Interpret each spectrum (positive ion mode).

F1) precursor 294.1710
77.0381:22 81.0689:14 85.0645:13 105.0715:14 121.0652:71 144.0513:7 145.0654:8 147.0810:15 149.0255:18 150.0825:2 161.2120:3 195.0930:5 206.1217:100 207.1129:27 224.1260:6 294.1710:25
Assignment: Ranked ion formulas (unconfirmed): C13H28NO4S+ (score 0.09, explains 76%). It comes off at 807 s.

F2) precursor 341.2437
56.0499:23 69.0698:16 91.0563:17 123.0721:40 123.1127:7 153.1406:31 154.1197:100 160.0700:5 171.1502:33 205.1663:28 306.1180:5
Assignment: Small ions: 153.1406 C9H17N2+, 69.0698 C5H9+, 56.0499 C3H6N+. It comes off at 815 s.

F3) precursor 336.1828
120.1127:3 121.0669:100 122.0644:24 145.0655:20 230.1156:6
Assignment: Ranked ion formulas (unconfirmed): C15H30NO5S+ (score 0.11, explains 93%). It comes off at 817 s.

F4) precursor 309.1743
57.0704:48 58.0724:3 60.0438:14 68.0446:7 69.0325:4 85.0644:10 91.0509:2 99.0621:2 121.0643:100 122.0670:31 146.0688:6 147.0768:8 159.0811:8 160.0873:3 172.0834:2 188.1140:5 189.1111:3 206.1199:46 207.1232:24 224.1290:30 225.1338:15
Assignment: Small ions: 60.0438 C2H6NO+, 57.0704 C4H9+. It comes off at 824 s.

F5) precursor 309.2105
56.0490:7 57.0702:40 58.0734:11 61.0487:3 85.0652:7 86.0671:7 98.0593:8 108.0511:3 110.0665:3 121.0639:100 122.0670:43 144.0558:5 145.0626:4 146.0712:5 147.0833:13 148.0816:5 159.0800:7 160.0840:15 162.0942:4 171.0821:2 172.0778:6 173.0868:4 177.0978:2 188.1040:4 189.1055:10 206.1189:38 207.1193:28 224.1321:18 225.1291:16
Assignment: Small ions: 57.0702 C4H9+, 56.0490 C3H6N+. It comes off at 824 s.

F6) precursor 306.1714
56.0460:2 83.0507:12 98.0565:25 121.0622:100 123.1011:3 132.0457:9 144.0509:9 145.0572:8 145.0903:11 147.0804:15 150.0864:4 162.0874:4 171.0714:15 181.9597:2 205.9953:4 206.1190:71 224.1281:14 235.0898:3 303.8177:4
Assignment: Best ion formula, uncertain: C17H24NO4+. It comes off at 828 s.

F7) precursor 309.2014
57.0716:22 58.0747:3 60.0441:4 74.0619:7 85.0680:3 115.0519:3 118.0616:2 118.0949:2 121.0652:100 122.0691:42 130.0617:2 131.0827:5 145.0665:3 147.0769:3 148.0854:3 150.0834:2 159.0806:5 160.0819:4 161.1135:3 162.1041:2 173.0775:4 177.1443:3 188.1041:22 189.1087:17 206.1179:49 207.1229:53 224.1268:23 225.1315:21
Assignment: Small ions: 74.0619 C3H8NO+, 57.0716 C4H9+. It comes off at 839 s.

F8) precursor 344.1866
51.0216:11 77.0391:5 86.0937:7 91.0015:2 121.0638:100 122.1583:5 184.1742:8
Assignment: Best ion formula, uncertain: C20H26NO4+. Estimated probability 0.76. It comes off at 843 s.
Peak formulas, by exact mass: 121.0638 C8H9O+; 77.0391 C6H5+; 51.0216 C4H3+

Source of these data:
Species: Streptomyces sp.
MS platform: 6530A Q-TOF LC/MS
Study design: Extracts of environmental Streptomyces and Nocardia actinobacterial isolates from Mexico were profiled by LC-MS/MS for natural products discovery. The design is a survey of isolates without treatment groups.
Latitude and longitude as deposited: 26.59 N, 102.03 W
Strain: CC228A
Title: Mexican Actinobacterial Isolates
MassIVE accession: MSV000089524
